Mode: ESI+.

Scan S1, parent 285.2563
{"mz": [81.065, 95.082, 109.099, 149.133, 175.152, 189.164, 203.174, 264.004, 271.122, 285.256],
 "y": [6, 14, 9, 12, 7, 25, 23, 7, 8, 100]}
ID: Best ion formula, uncertain: C21H33+. A better scan would help confirm this. Eluted at 3.6 min.

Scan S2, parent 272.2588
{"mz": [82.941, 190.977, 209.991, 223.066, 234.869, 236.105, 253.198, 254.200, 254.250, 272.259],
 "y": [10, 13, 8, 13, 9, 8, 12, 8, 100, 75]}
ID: Best ion formula, uncertain: C16H34NO2+. Eluted at 3.8 min.

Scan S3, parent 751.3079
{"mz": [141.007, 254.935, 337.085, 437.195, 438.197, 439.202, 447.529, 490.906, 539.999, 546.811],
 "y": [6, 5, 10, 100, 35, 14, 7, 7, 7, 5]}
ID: Candidate ion formulas, none certain: C40H51N2O8S2+ 0.40. Eluted at 4.0 min.

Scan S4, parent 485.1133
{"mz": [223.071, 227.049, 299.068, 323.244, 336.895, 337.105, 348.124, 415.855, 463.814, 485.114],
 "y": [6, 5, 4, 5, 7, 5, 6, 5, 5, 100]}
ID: Ion formula C23H21F3N2NaO3S+; adduct and structure open. This ion alone may not settle the call. Eluted at 5.1 min.

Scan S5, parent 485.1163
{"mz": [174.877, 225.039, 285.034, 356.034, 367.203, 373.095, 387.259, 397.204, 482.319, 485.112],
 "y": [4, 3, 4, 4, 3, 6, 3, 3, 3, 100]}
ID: Best ion formula, uncertain: C23H21F3N2NaO3S+. This ion alone may not settle the call. Eluted at 5.1 min.

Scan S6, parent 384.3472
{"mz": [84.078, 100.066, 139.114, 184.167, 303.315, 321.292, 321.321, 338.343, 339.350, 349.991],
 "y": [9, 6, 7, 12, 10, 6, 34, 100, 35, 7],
 "label": ["", "", "", "C11H22NO+", "", "", "", "C22H44NO+ (CH2O2 lost)", "", ""]}
ID: Best ion formula, uncertain: C23H46NO3+. Eluted at 5.5 min.
Possible structures for C23H45NO3 [M+H]+ (probability): 2-amino-8-oxotricosanoic acid, CCCCCCCCCCCCCCCC(=O)CCCCCC(N)C(=O)O: 10%; something else: 90%

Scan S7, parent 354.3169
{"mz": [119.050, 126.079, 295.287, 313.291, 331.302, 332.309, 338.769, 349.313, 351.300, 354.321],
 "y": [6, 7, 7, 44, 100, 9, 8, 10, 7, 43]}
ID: Unassigned. Eluted at 5.6 min.

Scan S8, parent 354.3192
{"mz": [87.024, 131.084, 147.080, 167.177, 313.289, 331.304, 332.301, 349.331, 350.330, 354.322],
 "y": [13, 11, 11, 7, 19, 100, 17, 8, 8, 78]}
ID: By mass alone: 167.177 C12H23+. Eluted at 5.7 min.

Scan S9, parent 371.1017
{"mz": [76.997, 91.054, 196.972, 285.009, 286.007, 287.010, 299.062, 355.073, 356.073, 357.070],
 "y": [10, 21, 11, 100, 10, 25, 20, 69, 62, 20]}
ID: Likely siloxane background ion. Eluted at 5.7 min.

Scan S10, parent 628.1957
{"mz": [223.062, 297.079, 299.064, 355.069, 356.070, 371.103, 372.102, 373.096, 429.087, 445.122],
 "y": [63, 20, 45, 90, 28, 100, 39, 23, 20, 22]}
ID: Likely siloxane background ion. Eluted at 5.7 min.

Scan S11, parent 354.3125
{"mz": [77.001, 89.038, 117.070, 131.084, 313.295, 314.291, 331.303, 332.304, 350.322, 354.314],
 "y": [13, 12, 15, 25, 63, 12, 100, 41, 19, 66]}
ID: By mass alone: 117.070 C9H9+. Eluted at 5.8 min.

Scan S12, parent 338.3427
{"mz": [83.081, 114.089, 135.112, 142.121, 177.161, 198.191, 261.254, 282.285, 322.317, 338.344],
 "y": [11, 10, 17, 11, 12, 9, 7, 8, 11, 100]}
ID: Ion formula C22H44NO+; adduct and structure open. A better scan would help confirm this. Eluted at 5.9 min.

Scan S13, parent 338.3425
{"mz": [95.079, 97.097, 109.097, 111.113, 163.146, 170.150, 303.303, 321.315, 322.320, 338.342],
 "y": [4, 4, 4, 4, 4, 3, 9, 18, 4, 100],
 "label": ["", "", "", "", "C12H19+", "", "C22H39+ (H2O + NH3 lost)", "C22H41O+ (NH3 lost)", "", "C22H44NO+ (precursor)"]}
ID: Likely the lipid FA 22:1 amide (C22H43NO, [M+H]+). Eluted at 5.9 min.

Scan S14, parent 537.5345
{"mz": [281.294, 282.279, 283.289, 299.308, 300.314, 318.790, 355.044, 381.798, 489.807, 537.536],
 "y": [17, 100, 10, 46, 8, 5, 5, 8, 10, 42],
 "label": ["C18H37N2+", "C18H36NO+", "", "", "", "", "", "", "", "C34H69N2O2+ (precursor)"]}
ID: Best ion formula, uncertain: C34H69N2O2+. Eluted at 5.9 min.
Possible structures for C34H68N2O2 [M+H]+ (probability): N-[2-(hexadecanoylamino)ethyl]hexadecanamide, CCCCCCCCCCCCCCCC(=O)NCCNC(=O)CCCCCCCCCCCCCCC: 39%; 2-hexyl-N-[2-(2-hexyldecanoylamino)ethyl]decanamide, CCCCCCCCC(CCCCCC)C(=O)NCCNC(=O)C(CCCCCC)CCCCCCCC: 5%; something else: 56%

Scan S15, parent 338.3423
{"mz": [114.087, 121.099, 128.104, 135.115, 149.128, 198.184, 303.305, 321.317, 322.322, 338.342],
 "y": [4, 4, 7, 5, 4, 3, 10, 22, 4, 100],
 "label": ["", "", "", "C10H15+", "", "C12H24NO+", "C22H39+ (H2O + NH3 lost)", "C22H41O+ (NH3 lost)", "", "C22H44NO+ (precursor)"]}
ID: Likely the lipid FA 22:1 amide (C22H43NO, [M+H]+). Eluted at 5.9 min.

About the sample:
Organism: Homo sapiens
Acquired on: maXis
Clinical group: healthy
Material: urine
Data set: DrugMetabolism
Accession: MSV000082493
